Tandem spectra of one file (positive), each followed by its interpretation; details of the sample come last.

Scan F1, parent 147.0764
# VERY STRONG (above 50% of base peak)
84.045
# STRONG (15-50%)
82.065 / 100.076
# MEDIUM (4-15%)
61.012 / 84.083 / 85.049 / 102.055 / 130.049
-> [M+H]+ of C5H10N2O3; best candidate, uncertain: Glutamine, NC(=O)CCC(N)C(=O)O. Likely class: Carboxylic acids and derivatives. Elutes at 0.3 min.
Possible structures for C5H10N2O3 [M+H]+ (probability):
  Glutamine, NC(=O)CCC(N)C(=O)O: 0.56
  [(1R)-1,4-diamino-4-oxobutyl] formate, NC(=O)CCC(N)OC=O: 0.05
  none of these: 0.39
Fragment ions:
  130.049: C5H8NO3+ loss of NH3
  102.055: C4H8NO2+ loss of CH3NO
  84.045: C4H6NO+ loss of CH5NO2

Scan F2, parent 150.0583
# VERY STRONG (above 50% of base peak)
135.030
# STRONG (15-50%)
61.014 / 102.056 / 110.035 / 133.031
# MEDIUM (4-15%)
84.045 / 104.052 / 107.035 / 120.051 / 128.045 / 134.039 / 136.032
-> Composition C5H12NO2S+; not identified further. Some main peaks are unassigned, so the spectrum may be mixed. Elutes at 0.3 min.

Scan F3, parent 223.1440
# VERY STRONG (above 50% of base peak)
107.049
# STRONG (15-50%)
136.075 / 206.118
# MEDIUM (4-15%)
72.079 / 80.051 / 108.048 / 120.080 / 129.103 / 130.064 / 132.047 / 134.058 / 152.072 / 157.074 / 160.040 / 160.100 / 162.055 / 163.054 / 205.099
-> Tentative composition C12H19N2O2+. Another ion of the same compound would help confirm this. Elutes at 0.5 min.
Fragment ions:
  206.118: C12H16NO2+ loss of NH3
  136.075: C8H10NO+ loss of C4H9NO
  107.049: C7H7O+ loss of C5H12N2O

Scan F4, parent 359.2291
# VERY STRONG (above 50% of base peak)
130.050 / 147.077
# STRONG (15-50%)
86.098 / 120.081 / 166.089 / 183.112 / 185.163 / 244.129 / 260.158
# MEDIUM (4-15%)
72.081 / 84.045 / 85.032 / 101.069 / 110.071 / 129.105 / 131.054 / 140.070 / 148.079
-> Tentative composition C16H31N4O5+. The call may need more than this one scan. Elutes at 0.6 min.
Possible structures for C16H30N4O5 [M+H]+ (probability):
  Val-Gln-Leu, CC(C)CC(NC(=O)C(CCC(N)=O)NC(=O)C(N)C(C)C)C(=O)O: 0.11
  Val-Gln-Ile, CCC(C)C(NC(=O)C(CCC(N)=O)NC(=O)C(N)C(C)C)C(=O)O: 0.03
  none of these: 0.86
Fragment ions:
  244.129: C10H18N3O4+ loss of C6H13NO
  183.112: C9H15N2O2+ loss of C7H16N2O3
  147.077: C5H11N2O3+
  130.050: C5H8NO3+
  110.071: C5H8N3+
  84.045: C4H6NO+
  72.081: C4H10N+

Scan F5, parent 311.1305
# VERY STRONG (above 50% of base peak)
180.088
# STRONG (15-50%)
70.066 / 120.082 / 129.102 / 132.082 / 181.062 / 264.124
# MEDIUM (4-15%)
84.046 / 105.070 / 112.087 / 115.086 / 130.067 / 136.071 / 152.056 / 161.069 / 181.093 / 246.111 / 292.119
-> By mass alone: 132.082 C9H10N+, 105.070 C8H9+. No confident formula. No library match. Elutes at 0.6 min.

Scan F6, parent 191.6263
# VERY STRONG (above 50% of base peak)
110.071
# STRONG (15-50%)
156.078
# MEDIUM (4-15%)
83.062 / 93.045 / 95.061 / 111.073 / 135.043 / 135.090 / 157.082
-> No confident formula. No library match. Elutes at 0.6 min.

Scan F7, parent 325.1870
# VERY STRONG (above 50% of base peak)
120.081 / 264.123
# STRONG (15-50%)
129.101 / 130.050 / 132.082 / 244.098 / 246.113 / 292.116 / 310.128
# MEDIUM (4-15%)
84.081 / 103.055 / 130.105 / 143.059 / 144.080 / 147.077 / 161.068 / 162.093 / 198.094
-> By mass alone: 144.080 C10H10N+, 130.050 C5H8NO3+, 84.081 C5H10N+. No confident formula. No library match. Elutes at 0.7 min.

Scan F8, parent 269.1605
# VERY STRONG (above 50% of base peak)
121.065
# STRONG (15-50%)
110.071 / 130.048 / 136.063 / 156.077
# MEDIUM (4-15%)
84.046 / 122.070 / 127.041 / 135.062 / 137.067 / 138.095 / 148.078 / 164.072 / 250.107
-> By mass alone: 156.077 C6H10N3O2+, 110.071 C5H8N3+. Tentative formulas, best first: C12H21N4O3+ (score 0.32, explains 51%). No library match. Elutes at 0.7 min.

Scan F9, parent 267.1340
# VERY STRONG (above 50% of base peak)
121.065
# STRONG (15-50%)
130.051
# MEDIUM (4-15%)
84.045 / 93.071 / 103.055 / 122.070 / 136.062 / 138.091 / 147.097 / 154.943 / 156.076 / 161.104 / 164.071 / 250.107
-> Mass differences fit NH3 to 250.107. Tentative formulas, best first: C13H19N2O4+ (score 0.93, explains 40%). Top candidate: [M+H]+ of C13H18N2O4. If C13H19N2O4+: peaks explained: 250.107 C13H16NO4+, 164.071 C9H10NO2+, 138.091 C8H12NO+, 136.062 C4H10NO4+, 130.051 C5H8NO3+, 121.065 C8H9O+, 93.071 C7H9+, 84.045 C4H6NO+. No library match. Elutes at 0.7 min.

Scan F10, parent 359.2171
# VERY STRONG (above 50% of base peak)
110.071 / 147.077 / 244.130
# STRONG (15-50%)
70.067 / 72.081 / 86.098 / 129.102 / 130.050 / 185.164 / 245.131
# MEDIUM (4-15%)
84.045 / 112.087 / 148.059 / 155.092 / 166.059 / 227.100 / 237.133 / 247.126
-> By mass alone: 155.092 C6H11N4O+, 147.077 C5H11N2O3+, 130.050 C5H8NO3+, 112.087 C5H10N3+, 110.071 C5H8N3+, 72.081 C4H10N+. No confident formula. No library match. Elutes at 0.7 min.

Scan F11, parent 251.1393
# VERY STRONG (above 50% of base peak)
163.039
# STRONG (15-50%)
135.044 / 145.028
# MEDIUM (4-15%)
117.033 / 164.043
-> Likely Caffeoyl putrescin, NCCCCNC(=O)C=Cc1ccc(O)c(O)c1 (C13H18N2O3, [M+H]+). Elutes at 0.7 min.
Possible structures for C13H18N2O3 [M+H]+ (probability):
  Caffeoyl putrescin, NCCCCNC(=O)C=Cc1ccc(O)c(O)c1: 0.88
  none of these: 0.12
Fragment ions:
  163.039: C9H7O3+ caffeoyl acylium
  135.044: C8H7O2+ (*C=Cc1ccc(O)c(O)c1)
  117.033: C8H5O+ loss of C5H14N2O2

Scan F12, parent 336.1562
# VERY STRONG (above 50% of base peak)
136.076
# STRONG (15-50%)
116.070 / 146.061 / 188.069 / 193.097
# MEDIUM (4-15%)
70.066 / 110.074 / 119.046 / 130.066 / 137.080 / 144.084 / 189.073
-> [M+H]+ of C16H21N3O5; a weak lead is Gly-Tyr-Pro, NCC(=O)NC(Cc1ccc(O)cc1)C(=O)N1CCCC1C(=O)O or something close to it. Elutes at 1.0 min.
Possible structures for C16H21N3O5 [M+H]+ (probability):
  Gly-Tyr-Pro, NCC(=O)NC(Cc1ccc(O)cc1)C(=O)N1CCCC1C(=O)O: 0.43
  Tyr-Gly-Pro, NC(Cc1ccc(O)cc1)C(=O)NCC(=O)N1CCCC1C(=O)O: 0.05
  none of these: 0.52
Fragment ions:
  193.097: C10H13N2O2+ loss of C6H9NO3
  146.061: C9H8NO+ loss of C7H14N2O4
  136.076: C8H10NO+
  130.066: C9H8N+
  119.046: C3H7N2O3+
  116.070: C5H10NO2+

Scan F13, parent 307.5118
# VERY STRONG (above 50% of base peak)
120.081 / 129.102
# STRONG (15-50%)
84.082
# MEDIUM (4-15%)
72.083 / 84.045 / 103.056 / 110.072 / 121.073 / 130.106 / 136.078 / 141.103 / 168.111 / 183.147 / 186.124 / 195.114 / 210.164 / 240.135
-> By mass alone: 84.045 C4H6NO+. No confident formula. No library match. Elutes at 1.0 min.

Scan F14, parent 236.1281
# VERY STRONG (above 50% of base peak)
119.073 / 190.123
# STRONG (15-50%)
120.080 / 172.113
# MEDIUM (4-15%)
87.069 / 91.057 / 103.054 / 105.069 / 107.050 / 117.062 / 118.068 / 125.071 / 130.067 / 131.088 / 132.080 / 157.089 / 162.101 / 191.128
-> Mass differences fit CH2O2 to 190.123, CH2O2 + H2O to 172.113. By mass alone: 132.080 C9H10N+, 103.054 C8H7+. No confident formula. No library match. Elutes at 1.1 min.

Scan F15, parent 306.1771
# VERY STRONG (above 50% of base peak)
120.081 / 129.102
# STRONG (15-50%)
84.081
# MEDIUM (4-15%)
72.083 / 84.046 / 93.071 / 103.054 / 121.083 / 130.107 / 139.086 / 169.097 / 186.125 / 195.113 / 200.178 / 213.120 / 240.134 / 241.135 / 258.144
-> By mass alone: 103.054 C8H7+, 84.081 C5H10N+. No confident formula. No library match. Elutes at 1.1 min.

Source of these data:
Source given for the study: food metagenome
Acquired on: maXis
Preparation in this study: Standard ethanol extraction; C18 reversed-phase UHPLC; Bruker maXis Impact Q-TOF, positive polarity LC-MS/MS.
Sample metadata: extract: ethanol; material: plant; method: C18 RP-UHPLC, positive mode, maXis Impact
Title: GFOP - Food - Plate12 fruit vegetable
Tags: Global FoodOmics, food, fruit, vegetable, GFOP, metabolome
